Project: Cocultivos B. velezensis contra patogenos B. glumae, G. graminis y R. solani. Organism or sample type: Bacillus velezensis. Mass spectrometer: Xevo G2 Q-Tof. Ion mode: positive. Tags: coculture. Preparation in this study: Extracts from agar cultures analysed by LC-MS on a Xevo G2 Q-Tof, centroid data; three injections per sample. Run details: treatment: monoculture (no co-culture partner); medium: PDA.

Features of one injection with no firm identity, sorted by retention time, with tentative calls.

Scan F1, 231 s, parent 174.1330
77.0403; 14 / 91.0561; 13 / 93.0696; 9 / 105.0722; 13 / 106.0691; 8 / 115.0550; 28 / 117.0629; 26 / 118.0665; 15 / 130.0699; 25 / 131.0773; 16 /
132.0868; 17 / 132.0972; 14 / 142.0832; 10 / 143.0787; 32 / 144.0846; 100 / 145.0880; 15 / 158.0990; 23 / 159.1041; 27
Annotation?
No formula scored well. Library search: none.

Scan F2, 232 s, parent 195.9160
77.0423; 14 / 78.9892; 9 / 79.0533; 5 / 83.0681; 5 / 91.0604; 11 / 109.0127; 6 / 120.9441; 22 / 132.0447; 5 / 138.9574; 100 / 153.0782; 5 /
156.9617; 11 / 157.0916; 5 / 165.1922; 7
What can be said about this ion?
Likely inorganic or metal-containing ion.

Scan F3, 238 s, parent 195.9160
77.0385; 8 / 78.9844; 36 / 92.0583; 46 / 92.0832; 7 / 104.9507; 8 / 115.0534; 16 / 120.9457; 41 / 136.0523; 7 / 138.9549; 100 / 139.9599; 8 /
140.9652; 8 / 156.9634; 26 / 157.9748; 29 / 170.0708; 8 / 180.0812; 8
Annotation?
Likely inorganic or metal-containing ion.

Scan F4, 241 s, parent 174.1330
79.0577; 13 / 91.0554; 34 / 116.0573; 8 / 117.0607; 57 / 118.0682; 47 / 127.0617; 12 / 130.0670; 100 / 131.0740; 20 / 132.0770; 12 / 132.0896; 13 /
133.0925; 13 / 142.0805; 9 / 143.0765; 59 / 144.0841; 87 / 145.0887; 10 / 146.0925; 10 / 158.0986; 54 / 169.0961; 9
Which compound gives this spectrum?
No formula scored well. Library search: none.

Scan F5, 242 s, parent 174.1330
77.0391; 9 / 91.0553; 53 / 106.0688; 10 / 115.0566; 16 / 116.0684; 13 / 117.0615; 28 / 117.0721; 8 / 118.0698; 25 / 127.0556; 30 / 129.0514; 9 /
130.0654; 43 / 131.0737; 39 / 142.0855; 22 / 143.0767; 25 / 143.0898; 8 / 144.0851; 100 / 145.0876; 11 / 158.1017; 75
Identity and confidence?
Mass differences fit C4H8 to 118.0698, C5H8 to 106.0688. Tentative formulas, best first: C9H20NS+ 0.36. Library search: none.

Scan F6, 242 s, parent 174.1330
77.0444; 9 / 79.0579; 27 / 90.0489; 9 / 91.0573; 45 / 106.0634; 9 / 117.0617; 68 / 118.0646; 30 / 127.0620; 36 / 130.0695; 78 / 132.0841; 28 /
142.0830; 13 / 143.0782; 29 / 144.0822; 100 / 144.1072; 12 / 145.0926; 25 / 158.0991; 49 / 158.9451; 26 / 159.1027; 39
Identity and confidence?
No formula scored well. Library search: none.

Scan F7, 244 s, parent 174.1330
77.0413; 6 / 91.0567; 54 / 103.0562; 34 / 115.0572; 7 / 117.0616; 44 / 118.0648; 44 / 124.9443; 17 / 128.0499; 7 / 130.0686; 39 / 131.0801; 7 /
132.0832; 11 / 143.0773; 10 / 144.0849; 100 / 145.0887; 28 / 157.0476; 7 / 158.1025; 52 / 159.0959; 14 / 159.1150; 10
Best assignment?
Tentative composition C9H20NS+. This spectrum alone may not be enough to confirm it.

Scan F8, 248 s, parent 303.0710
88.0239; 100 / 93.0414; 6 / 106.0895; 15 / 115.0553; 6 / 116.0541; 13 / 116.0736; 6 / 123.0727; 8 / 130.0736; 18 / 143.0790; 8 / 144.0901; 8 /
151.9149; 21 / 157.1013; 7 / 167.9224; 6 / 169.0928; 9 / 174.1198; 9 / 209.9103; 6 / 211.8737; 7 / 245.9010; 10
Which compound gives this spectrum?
Small ions: 115.0553 C9H7+. No formula scored well. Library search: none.

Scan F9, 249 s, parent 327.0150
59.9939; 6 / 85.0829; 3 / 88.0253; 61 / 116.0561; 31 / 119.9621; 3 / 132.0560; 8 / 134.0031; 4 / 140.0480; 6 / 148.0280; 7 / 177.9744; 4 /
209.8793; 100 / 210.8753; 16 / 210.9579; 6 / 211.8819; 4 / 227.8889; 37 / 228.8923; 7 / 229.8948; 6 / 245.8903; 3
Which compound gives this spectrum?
Likely inorganic or metal-containing ion. A better scan would help confirm this.

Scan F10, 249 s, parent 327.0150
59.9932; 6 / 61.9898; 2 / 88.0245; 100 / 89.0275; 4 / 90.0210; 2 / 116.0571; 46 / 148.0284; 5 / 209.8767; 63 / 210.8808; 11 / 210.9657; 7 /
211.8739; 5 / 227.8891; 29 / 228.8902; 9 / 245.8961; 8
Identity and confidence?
Likely inorganic or metal-containing ion. A better scan would help confirm this.

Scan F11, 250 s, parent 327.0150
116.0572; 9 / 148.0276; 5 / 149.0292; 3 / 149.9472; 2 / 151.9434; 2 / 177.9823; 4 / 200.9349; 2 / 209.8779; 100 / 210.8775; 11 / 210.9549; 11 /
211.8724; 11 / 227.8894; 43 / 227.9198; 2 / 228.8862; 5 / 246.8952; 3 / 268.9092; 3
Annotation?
Likely inorganic or metal-containing ion.

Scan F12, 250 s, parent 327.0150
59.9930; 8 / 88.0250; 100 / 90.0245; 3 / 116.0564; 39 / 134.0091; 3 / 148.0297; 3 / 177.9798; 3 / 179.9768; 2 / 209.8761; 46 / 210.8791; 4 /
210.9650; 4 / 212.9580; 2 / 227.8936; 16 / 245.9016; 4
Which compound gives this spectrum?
Likely inorganic or metal-containing ion. A better scan would help confirm this.

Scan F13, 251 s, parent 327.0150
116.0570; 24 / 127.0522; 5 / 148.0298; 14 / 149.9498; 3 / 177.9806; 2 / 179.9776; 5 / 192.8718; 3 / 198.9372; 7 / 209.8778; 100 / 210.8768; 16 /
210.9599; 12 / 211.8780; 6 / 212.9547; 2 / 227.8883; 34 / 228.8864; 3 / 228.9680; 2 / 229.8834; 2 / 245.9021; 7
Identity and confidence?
Likely inorganic or metal-containing ion.

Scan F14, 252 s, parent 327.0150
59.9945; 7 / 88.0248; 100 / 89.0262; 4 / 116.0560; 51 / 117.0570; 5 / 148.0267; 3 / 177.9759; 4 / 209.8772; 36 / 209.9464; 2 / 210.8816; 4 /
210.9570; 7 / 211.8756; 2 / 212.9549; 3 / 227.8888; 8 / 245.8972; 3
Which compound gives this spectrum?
Likely inorganic or metal-containing ion. A better scan would help confirm this.

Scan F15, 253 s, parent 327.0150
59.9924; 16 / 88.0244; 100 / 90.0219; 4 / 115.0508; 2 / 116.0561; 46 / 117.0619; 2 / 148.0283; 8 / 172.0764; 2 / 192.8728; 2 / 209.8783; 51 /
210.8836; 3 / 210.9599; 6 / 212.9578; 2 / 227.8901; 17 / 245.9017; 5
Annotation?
Likely inorganic or metal-containing ion. A better scan would help confirm this.

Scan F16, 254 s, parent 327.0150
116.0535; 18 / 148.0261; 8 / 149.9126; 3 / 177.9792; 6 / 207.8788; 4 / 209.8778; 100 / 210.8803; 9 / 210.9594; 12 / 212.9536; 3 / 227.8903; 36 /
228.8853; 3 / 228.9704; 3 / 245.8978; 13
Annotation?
Likely inorganic or metal-containing ion.

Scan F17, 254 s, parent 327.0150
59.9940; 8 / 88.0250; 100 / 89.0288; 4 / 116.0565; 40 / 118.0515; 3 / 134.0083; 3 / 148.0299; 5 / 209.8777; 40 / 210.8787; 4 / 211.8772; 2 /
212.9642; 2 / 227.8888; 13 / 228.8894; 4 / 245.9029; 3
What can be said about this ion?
Likely inorganic or metal-containing ion. A better scan would help confirm this.

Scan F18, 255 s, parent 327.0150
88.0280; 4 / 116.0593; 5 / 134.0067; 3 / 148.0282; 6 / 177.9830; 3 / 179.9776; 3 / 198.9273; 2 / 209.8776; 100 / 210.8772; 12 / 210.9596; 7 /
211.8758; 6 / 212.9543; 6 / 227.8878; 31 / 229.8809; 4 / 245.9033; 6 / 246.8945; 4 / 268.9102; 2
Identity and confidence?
Likely inorganic or metal-containing ion.

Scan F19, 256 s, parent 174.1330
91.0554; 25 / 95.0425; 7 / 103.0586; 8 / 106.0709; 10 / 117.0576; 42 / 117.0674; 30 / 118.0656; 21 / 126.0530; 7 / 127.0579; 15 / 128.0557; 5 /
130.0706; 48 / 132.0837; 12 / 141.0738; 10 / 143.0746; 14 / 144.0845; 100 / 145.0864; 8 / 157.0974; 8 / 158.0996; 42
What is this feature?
No formula scored well. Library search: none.

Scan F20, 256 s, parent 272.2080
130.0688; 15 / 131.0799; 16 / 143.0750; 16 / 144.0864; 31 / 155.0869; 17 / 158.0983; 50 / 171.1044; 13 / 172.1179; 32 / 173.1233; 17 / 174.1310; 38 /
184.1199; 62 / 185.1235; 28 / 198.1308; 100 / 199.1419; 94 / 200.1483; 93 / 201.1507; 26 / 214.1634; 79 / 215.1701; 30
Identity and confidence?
No formula scored well. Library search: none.

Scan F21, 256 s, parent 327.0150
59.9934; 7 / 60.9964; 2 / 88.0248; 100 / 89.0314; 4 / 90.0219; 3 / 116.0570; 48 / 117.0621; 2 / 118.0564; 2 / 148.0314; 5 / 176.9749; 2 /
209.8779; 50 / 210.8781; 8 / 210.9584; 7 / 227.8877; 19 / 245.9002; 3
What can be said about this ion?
Likely inorganic or metal-containing ion. A better scan would help confirm this.

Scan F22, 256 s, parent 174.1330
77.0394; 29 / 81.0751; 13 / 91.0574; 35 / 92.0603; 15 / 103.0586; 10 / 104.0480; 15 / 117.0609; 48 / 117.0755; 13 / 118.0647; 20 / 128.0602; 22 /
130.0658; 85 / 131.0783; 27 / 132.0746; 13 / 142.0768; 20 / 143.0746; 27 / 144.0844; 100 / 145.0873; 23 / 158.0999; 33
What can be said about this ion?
No formula scored well. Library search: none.

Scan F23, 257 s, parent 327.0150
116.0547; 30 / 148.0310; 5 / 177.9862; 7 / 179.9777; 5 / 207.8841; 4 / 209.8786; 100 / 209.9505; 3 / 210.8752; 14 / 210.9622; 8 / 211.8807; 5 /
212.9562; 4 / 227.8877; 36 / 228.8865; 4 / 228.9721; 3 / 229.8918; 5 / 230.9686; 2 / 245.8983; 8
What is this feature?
Likely inorganic or metal-containing ion.

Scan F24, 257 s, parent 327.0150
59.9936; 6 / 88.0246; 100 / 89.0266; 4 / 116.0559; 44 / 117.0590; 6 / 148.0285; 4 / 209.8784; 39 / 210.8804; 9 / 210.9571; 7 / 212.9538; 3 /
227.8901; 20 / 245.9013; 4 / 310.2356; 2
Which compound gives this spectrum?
Likely inorganic or metal-containing ion. A better scan would help confirm this.

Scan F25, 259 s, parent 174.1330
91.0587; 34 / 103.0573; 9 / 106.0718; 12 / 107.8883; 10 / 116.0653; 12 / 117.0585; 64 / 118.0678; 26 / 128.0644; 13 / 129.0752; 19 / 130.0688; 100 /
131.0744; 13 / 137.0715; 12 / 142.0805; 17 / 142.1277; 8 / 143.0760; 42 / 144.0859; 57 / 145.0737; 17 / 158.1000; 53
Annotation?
Mass differences fit C2H7N to 129.0752. No formula scored well. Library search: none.
